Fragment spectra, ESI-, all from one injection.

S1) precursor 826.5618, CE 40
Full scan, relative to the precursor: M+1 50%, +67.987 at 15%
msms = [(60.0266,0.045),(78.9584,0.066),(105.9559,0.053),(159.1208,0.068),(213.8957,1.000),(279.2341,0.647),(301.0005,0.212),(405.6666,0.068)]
Tentative composition C45H81NO10P-. Much of the strong signal is not assigned to this ion. Retention time: 619 s.

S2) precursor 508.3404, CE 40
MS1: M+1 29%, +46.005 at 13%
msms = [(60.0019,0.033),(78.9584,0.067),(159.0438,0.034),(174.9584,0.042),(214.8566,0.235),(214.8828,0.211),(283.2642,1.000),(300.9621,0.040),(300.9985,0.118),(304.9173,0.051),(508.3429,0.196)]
Tentative composition C25H51NO7P-. This ion alone may not settle the call. Retention time: 619 s.

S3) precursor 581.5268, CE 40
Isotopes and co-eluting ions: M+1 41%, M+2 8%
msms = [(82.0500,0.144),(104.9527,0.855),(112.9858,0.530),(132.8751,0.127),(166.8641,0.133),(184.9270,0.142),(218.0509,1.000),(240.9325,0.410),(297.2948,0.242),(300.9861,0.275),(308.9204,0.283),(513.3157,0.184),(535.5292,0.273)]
Reads as inorganic or metal-containing ion. A better scan would help confirm this. Estimated probability 0.78. Retention time: 619 s.

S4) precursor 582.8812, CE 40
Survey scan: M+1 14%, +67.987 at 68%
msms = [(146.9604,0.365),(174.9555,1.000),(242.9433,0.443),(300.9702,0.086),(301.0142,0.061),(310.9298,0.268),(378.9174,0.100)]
Reads as inorganic or metal-containing ion. Estimated probability 0.80. Retention time: 619 s.

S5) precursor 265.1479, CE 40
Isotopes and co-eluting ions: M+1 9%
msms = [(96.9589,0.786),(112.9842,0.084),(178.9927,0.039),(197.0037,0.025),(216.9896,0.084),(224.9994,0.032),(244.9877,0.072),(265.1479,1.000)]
Tentative formulas, best first: C12H25O4S- (37% of fragment height). Retention time: 620 s.

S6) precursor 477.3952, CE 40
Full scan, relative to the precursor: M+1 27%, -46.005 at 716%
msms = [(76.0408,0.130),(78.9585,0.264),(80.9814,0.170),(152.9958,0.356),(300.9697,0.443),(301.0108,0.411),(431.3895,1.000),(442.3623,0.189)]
The ion is C30H53O4-. This ion alone may not settle the call. Retention time: 620 s.

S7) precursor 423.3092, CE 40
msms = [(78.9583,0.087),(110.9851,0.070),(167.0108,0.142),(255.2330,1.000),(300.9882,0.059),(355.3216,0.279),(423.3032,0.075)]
Tentative composition C23H44NaO5-. This ion alone may not settle the call. The spectrum may be mixed. Retention time: 621 s.

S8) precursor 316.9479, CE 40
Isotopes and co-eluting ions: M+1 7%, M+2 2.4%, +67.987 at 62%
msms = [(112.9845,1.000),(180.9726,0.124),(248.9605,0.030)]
Probably not a sample metabolite as such: salt cluster ion, C5HO6F6Na2-. Estimated probability 0.95. Retention time: 621 s.

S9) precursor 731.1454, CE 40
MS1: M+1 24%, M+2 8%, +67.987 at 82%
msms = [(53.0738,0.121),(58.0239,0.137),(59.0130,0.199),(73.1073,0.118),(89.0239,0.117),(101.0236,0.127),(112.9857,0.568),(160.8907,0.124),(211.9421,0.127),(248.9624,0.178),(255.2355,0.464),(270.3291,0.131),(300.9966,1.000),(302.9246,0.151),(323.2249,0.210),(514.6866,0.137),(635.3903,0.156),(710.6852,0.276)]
Not annotated. Retention time: 621 s.

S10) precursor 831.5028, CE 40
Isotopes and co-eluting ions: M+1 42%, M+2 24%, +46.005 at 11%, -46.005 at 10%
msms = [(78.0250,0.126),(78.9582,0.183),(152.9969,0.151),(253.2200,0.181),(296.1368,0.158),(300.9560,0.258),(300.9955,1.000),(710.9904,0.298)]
Tentative composition C43H76O13P-. Estimated probability 0.71. Retention time: 621 s.

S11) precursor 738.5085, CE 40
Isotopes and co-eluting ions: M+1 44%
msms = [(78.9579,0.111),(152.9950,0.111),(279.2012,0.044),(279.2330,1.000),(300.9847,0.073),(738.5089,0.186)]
Tentative composition C41H73NO8P-. A better scan would help confirm this. Retention time: 622 s.

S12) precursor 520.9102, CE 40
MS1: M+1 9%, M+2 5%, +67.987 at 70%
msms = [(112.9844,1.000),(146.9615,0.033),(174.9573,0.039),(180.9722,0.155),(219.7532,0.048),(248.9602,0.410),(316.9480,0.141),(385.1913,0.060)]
Reads as inorganic or metal-containing ion. Estimated probability 0.80. Retention time: 622 s.

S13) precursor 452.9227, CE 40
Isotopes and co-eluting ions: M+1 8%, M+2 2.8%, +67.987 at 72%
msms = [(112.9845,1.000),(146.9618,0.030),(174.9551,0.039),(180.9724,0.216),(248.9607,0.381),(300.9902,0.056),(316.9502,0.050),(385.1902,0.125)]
Reads as inorganic or metal-containing ion. Estimated probability 0.80. Retention time: 623 s.

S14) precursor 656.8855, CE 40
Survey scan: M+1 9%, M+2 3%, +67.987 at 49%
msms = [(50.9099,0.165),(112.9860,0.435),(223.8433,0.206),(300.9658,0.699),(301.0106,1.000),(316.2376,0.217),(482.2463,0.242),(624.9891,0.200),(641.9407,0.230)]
Reads as inorganic or metal-containing ion. Estimated probability 0.80. Retention time: 623 s.

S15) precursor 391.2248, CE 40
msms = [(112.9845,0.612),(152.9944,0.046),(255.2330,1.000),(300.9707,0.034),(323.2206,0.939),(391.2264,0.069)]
Tentative composition C19H36O6P-. A better scan would help confirm this. The spectrum may be mixed. Retention time: 623 s.

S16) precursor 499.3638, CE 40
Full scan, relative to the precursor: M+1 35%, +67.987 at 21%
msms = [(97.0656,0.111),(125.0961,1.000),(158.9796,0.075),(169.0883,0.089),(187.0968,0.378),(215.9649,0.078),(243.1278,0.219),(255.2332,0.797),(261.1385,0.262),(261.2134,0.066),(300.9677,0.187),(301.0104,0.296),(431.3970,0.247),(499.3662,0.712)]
No confident match or formula. Retention time: 625 s.

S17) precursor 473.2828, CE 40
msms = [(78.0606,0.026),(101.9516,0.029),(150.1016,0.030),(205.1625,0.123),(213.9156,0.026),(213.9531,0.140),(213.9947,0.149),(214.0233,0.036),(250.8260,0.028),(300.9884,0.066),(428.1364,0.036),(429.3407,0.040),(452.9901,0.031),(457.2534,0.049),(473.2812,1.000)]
Tentative composition C28H42O4P-. A better scan would help confirm this. The spectrum may be mixed. Retention time: 625 s.

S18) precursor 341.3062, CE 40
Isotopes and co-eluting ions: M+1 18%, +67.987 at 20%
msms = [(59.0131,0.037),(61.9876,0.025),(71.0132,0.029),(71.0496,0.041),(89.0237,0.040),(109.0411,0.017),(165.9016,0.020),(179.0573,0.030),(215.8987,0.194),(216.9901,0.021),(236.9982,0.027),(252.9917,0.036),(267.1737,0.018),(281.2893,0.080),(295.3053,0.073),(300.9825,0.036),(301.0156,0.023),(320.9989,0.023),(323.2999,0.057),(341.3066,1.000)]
No annotation. Retention time: 626 s.

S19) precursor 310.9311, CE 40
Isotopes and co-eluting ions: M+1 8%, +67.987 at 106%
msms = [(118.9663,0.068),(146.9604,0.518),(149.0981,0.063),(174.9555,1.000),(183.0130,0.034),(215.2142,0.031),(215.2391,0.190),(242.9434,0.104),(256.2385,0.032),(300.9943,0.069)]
Reads as inorganic or metal-containing ion. Estimated probability 0.80. Retention time: 626 s.

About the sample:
Species: Triticum aestivum
Acquired on: Thermo Q Exactive HF-X Orbitrap
Material: grain
Strain: Zhengmai 7698
Method: negative polarity, C18
Extract: 80% methanol
Run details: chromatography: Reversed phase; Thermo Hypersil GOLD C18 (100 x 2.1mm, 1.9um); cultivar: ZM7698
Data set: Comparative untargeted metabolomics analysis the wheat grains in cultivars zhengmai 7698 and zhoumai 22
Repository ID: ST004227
